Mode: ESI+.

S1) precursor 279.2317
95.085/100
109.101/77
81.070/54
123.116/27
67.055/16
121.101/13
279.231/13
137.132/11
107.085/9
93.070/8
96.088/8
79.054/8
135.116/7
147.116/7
Likely the lipid FA 18:3 (C18H30O2, [M+H]+). tR 6.9 min.
Peaks: m/z 67.055 C5H7+; m/z 79.054 C6H7+; m/z 81.070 C6H9+; m/z 93.070 C7H9+; m/z 95.085 C7H11+; m/z 107.085 C8H11+; m/z 109.101 C8H13+; m/z 121.101 C9H13+; m/z 123.116 C9H15+; m/z 137.132 C10H17+; m/z 147.116 C11H15+; m/z 279.231 precursor

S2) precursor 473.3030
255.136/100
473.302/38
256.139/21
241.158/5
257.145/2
Ion formula probably C30H42NaO3+. tR 8.5 min.
Peaks: m/z 241.158 C17H21O+; m/z 255.136 C15H20NaO2+; m/z 473.302 precursor

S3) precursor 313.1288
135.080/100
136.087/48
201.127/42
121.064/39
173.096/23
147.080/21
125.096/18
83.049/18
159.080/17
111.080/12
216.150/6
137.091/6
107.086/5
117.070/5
Low-mass fragments fit 135.080 C9H11O+, 125.096 C8H13O+, 121.064 C8H9O+, 111.080 C7H11O+, 83.049 C5H7O+. tR 6.9 min.

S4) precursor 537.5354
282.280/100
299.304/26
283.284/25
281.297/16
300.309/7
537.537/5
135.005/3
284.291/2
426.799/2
Ion formula probably C34H69N2O2+. This scan alone may not settle the call. tR 12.0 min.

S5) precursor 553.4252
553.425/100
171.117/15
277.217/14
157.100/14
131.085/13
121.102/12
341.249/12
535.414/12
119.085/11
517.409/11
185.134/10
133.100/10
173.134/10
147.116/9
Ion formula C36H57O4+; adduct and structure open. tR 6.7 min.

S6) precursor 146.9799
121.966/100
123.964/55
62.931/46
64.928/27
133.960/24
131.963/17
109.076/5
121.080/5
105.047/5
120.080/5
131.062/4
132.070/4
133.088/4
Reads as inorganic or metal-containing ion. tR 13.2 min.

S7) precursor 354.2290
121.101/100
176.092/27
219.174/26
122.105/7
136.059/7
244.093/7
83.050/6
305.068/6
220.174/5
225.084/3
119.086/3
Low-mass fragments fit 121.101 C9H13+. tR 4.9 min.

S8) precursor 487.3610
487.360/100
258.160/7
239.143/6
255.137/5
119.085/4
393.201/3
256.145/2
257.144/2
Ion formula probably C25H52NaO7+. Another ion of the same compound would help confirm this. tR 8.1 min.

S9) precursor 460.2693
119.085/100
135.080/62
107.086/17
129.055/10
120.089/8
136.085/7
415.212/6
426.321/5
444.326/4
Low-mass fragments fit 135.080 C9H11O+, 129.055 C6H9O3+, 119.085 C9H11+. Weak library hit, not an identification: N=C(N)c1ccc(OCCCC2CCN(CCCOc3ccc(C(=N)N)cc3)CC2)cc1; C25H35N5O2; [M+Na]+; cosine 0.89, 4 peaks. tR 6.3 min.

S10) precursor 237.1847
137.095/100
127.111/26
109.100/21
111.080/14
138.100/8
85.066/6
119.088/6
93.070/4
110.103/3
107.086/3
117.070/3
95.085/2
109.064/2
C15H25O2+; most likely C15H24O2 as [M+H]+. No structure assigned. tR 6.2 min.
Peaks: m/z 109.100 C8H13+; m/z 111.080 C7H11O+; m/z 127.111 C8H15O+; m/z 137.095 C9H13O+
Chance of each structure for C15H24O2 [M+H]+: CC1=CC(=O)C(C(C)CC(=O)CC(C)C)CC1 (in silico), p=19%; something else, p=81%

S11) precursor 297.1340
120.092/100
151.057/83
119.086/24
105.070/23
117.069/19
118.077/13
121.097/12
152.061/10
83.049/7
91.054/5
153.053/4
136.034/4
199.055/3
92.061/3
Losses from the precursor: C6H12O6 to 117.069. Low-mass fragments fit 119.086 C9H11+, 117.069 C9H9+, 105.070 C8H9+, 91.054 C7H7+, 83.049 C5H7O+. tR 6.8 min.

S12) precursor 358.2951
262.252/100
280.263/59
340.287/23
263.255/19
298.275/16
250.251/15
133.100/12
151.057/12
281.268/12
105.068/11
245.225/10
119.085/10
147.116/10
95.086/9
Candidate ion formulas, none certain: C20H40NO4+, score 0.92. The first would be C20H39NO4 as [M+H]+. Under C20H40NO4+: peaks explained: 280.263 C18H34NO+, 262.252 C18H32N+, 245.225 C18H29+, 147.116 C11H15+, 133.100 C10H13+, 119.085 C9H11+. tR 6.8 min.

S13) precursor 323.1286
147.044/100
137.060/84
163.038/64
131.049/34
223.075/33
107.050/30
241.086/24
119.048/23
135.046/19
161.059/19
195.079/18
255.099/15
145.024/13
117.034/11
C20H19O4+; most likely C20H18O4 as [M+H]+. No structure assigned. tR 5.6 min.
Peaks: m/z 107.050 C7H7O+; m/z 117.034 C8H5O+; m/z 119.048 C8H7O+; m/z 131.049 C9H7O+; m/z 137.060 C8H9O2+; m/z 147.044 C9H7O2+; m/z 161.059 C10H9O2+; m/z 163.038 C9H7O3+; m/z 223.075 C15H11O2+; m/z 241.086 C15H13O3+ (loss of C5H6O)

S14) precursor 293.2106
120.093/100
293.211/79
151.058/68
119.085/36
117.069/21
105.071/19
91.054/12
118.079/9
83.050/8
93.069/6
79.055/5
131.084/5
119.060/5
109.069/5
Ion formula probably C18H29O3+. This scan alone may not settle the call. tR 6.8 min.
Peaks: m/z 91.054 C7H7+; m/z 93.069 C7H9+; m/z 105.071 C8H9+; m/z 117.069 C9H9+; m/z 119.085 C9H11+; m/z 120.093 C9H12+•; m/z 293.211 precursor

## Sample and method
Source given for the study: food metagenome
Instrument: maXis
Extract: ethanol-water (19:1)
Method: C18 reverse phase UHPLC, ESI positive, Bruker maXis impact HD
Setting: solid material, frozen
Material: Cabbage_red_raw
Food category: food_source_plant
Title: GFOP - Food - Beverage - Data set 1
